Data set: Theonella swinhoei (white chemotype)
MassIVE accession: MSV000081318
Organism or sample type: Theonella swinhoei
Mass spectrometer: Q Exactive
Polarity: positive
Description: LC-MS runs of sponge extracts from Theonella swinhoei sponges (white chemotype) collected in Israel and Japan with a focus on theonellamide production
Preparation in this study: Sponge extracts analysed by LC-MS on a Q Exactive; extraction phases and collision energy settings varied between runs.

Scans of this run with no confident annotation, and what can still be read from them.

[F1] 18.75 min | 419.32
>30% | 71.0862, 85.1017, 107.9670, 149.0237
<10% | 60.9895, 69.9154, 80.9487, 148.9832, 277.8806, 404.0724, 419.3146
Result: Fragments with one fitting formula: 85.1017 C6H13+, 71.0862 C5H11+.

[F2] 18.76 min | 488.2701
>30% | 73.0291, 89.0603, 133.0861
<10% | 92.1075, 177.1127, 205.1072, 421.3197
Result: Fragments with one fitting formula: 133.0861 C6H13O3+, 89.0603 C4H9O2+, 73.0291 C3H5O2+.

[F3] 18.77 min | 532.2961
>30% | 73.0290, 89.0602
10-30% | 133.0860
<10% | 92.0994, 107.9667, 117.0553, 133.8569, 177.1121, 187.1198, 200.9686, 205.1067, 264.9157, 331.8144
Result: Fragments with one fitting formula: 89.0602 C4H9O2+, 73.0290 C3H5O2+.

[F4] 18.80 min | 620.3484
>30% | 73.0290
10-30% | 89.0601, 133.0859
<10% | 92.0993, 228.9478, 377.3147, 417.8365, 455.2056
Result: Fragments with one fitting formula: 89.0601 C4H9O2+, 73.0290 C3H5O2+.

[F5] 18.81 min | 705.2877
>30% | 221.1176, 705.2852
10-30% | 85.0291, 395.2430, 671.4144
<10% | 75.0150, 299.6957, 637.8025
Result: Fragments with one fitting formula: 85.0291 C4H5O2+.

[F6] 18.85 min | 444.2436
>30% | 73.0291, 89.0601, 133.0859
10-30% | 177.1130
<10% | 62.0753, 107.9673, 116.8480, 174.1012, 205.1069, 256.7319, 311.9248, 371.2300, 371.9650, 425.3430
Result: Fragments with one fitting formula: 89.0601 C4H9O2+, 73.0291 C3H5O2+.

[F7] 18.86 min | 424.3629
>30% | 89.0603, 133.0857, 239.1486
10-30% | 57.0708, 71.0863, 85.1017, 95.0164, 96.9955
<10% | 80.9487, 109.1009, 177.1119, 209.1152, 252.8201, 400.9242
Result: Fragments with one fitting formula: 109.1009 C8H13+, 89.0603 C4H9O2+, 85.1017 C6H13+, 71.0863 C5H11+.

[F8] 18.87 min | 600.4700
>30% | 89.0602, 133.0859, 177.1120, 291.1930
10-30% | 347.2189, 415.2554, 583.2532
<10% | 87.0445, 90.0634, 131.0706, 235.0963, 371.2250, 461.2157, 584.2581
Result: Fragments with one fitting formula: 89.0602 C4H9O2+. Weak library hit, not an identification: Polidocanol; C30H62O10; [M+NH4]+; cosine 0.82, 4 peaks.

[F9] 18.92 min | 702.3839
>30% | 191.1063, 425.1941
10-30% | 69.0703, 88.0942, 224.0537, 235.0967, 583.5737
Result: Fragments with one fitting formula: 69.0703 C5H9+.

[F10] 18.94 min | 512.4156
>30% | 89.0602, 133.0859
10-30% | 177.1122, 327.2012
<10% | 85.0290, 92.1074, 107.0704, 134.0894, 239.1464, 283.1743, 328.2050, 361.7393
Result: Fragments with one fitting formula: 89.0602 C4H9O2+, 85.0290 C4H5O2+.

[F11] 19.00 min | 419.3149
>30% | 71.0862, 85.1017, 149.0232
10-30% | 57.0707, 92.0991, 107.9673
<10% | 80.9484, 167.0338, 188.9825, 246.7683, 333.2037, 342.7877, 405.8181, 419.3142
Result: Fragments with one fitting formula: 85.1017 C6H13+, 71.0862 C5H11+, 57.0707 C4H9+. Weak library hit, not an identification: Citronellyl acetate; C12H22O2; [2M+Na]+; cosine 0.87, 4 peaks.

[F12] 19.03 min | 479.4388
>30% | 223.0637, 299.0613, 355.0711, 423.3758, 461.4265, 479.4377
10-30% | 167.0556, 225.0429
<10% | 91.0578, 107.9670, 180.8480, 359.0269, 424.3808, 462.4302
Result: Likely siloxane background ion. Estimated probability 0.95.

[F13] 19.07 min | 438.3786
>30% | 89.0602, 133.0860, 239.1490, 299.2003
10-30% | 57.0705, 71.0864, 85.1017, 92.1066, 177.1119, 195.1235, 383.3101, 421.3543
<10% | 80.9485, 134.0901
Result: Fragments with one fitting formula: 89.0602 C4H9O2+, 85.1017 C6H13+, 71.0864 C5H11+, 57.0705 C4H9+.

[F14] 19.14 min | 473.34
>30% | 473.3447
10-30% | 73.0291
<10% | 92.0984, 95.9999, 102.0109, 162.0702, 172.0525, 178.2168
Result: Fragments with one fitting formula: 73.0291 C3H5O2+.

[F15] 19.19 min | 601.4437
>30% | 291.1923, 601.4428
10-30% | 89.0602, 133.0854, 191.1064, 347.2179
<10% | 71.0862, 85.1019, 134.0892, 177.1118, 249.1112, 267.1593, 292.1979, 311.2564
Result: Fragments with one fitting formula: 89.0602 C4H9O2+, 85.1019 C6H13+, 71.0862 C5H11+.

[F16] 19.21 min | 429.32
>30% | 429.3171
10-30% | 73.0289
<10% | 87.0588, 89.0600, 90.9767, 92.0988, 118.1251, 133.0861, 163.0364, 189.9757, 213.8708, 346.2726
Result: Fragments with one fitting formula: 133.0861 C6H13O3+, 89.0600 C4H9O2+, 73.0289 C3H5O2+.

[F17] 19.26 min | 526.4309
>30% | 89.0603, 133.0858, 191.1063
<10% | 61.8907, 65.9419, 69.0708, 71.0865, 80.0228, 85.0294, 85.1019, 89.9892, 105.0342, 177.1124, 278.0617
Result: Fragments with one fitting formula: 89.0603 C4H9O2+, 85.1019 C6H13+, 85.0294 C4H5O2+.

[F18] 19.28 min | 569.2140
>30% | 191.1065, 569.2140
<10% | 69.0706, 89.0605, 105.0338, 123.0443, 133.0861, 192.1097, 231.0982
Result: Fragments with one fitting formula: 133.0861 C6H13O3+, 89.0605 C4H9O2+, 69.0706 C5H9+.

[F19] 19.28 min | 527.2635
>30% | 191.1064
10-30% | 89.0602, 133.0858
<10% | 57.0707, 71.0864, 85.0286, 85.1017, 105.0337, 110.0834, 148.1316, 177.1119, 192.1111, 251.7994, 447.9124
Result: Fragments with one fitting formula: 89.0602 C4H9O2+, 71.0864 C5H11+.

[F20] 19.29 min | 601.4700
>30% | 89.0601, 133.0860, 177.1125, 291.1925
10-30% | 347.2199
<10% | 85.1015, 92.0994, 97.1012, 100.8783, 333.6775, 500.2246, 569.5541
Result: Fragments with one fitting formula: 97.1012 C7H13+, 89.0601 C4H9O2+, 85.1015 C6H13+.

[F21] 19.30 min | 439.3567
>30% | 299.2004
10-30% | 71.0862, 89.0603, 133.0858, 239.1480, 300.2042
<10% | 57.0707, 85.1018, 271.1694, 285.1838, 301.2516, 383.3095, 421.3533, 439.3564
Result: Fragments with one fitting formula: 89.0603 C4H9O2+, 85.1018 C6H13+, 71.0862 C5H11+, 57.0707 C4H9+.

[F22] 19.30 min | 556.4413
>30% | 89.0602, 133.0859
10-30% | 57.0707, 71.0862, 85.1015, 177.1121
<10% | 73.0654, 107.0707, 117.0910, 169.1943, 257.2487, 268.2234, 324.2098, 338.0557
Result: Fragments with one fitting formula: 89.0602 C4H9O2+, 85.1015 C6H13+, 71.0862 C5H11+, 57.0707 C4H9+.

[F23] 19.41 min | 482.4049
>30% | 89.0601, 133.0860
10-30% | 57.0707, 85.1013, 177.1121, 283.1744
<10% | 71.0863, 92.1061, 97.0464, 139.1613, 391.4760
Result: Fragments with one fitting formula: 89.0601 C4H9O2+, 85.1013 C6H13+, 71.0863 C5H11+, 57.0707 C4H9+.

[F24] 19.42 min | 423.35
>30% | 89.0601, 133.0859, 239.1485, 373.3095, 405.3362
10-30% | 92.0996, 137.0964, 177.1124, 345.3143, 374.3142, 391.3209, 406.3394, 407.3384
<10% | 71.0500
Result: Fragments with one fitting formula: 137.0964 C9H13O+, 89.0601 C4H9O2+, 71.0500 C4H7O+.

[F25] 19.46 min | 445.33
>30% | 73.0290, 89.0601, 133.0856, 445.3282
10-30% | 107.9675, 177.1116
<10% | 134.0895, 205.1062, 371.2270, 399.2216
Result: Fragments with one fitting formula: 89.0601 C4H9O2+, 73.0290 C3H5O2+.

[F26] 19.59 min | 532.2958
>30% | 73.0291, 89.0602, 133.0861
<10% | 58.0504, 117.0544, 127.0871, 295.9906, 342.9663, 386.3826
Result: Fragments with one fitting formula: 133.0861 C6H13O3+, 127.0871 C6H11N2O+, 117.0544 C5H9O3+, 89.0602 C4H9O2+, 73.0291 C3H5O2+.

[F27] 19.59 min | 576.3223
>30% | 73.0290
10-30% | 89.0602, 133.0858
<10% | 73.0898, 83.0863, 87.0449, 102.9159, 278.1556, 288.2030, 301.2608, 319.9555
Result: Fragments with one fitting formula: 89.0602 C4H9O2+, 73.0290 C3H5O2+.

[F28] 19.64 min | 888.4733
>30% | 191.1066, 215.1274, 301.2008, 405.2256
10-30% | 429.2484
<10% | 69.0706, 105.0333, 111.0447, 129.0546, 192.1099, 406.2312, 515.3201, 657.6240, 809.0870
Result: Fragments with one fitting formula: 111.0447 C6H7O2+, 69.0706 C5H9+.

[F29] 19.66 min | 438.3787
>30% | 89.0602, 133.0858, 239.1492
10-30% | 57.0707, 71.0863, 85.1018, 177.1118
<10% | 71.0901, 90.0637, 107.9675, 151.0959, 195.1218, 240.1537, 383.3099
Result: Fragments with one fitting formula: 89.0602 C4H9O2+, 85.1018 C6H13+, 71.0863 C5H11+, 57.0707 C4H9+.
